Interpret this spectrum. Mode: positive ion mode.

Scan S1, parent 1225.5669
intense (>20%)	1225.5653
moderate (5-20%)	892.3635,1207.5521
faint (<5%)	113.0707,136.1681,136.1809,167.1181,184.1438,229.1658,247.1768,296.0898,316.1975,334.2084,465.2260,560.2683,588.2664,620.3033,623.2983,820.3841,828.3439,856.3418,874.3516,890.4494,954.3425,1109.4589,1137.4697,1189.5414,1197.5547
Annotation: Precursor loses H2O to 1207.5521, 2 H2O to 1189.5414. Low-mass fragments fit 167.1181 C9H15N2O+, 113.0707 C5H9N2O+. No confident formula. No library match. RT 55 s.

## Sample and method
Source: Burkholderia
Acquired on: Orbitrap ID-X
Genotype: empty vector control
Extract: XAD resin
Method: Orbitrap ID-X LC-MS/MS
Title: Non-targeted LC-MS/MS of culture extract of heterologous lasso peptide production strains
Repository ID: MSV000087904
